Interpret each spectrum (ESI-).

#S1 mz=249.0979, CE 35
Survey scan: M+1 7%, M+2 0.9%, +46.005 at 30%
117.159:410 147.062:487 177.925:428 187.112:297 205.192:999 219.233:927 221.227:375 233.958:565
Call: Ion formula probably C10H17O7-. A better scan would help confirm this. Much of the strong signal is not assigned to this ion. It comes off at 29.2 min.

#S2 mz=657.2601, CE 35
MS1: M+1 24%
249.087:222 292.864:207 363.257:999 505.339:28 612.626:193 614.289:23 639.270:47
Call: Ranked ion formulas (unconfirmed): C40H37N2O7-, score 0.16. It comes off at 29.3 min.

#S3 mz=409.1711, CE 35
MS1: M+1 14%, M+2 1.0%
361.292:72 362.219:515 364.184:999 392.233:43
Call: Ion formula probably C17H29O11-. A better scan would help confirm this. Much of the strong signal is not assigned to this ion. It comes off at 29.3 min.

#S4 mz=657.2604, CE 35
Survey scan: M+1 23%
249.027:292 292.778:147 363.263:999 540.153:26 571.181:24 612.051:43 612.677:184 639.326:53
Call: Ranked ion formulas (unconfirmed): C38H39F2N2O4S-, score 0.31. It comes off at 29.2 min.

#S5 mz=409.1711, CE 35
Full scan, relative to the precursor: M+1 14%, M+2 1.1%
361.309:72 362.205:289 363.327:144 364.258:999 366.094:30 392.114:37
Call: Ion formula probably C17H29O11-. A better scan would help confirm this. Much of the strong signal is not assigned to this ion. It comes off at 29.3 min.

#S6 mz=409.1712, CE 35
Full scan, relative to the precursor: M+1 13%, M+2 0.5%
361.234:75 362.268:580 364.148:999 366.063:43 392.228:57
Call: Ion formula probably C17H29O11-. A better scan would help confirm this. Much of the strong signal is not assigned to this ion. It comes off at 29.3 min.

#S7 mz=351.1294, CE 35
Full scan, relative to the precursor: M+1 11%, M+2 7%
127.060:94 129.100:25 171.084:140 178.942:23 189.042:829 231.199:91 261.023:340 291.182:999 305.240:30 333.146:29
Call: Ion formula probably C14H23O10-. A better scan would help confirm this. Much of the strong signal is not assigned to this ion. It comes off at 29.3 min.

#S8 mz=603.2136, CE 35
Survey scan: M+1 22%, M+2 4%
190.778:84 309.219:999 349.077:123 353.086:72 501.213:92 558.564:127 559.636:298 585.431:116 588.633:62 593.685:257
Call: Ranked ion formulas (unconfirmed): C36H31N2O7-, score 0.12. It comes off at 29.0 min.

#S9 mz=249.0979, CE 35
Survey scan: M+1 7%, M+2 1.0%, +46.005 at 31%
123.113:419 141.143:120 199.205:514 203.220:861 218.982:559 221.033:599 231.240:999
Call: Ion formula probably C10H17O7-. This ion alone may not settle the call. Much of the strong signal is not assigned to this ion. It comes off at 28.6 min.

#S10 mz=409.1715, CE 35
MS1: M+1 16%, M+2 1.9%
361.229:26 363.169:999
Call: Ion formula probably C17H29O11-. A better scan would help confirm this. It comes off at 29.2 min.

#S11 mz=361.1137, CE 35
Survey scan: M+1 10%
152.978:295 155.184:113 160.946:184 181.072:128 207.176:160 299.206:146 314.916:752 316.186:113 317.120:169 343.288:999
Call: Ion formula probably C15H21O10-. A better scan would help confirm this. Much of the strong signal is not assigned to this ion. It comes off at 28.9 min.

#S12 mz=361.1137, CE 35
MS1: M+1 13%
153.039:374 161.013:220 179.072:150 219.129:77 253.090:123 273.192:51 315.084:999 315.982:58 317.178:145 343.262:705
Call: Ion formula probably C15H21O10-. A better scan would help confirm this. Much of the strong signal is not assigned to this ion. It comes off at 28.9 min.

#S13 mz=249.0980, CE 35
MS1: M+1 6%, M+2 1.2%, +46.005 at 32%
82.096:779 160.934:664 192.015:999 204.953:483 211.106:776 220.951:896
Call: Ion formula probably C10H17O7-. A better scan would help confirm this. Much of the strong signal is not assigned to this ion. It comes off at 29.1 min.

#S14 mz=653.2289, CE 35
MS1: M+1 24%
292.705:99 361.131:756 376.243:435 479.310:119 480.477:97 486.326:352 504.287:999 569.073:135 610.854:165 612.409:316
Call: Ranked ion formulas (unconfirmed): C22H46N4O12PS2-, score 0.15. It comes off at 28.9 min.

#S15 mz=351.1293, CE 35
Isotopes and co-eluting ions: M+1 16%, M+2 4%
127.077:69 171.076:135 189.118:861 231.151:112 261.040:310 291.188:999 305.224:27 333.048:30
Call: Ion formula probably C14H23O10-. A better scan would help confirm this. Much of the strong signal is not assigned to this ion. It comes off at 29.4 min.

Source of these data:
Listed for the study as a whole: Petroselinum crispum, blank sample
Instrument: LTQ-FT (Thermo Fisher Scientific)
Sample metadata: cultivar: Paramount; tissue: shoot; treatment: cultivation shelf grown, 34S labeled; organism: Petroselinum crispum
Data set: LC-MS analysis of parsley
Repository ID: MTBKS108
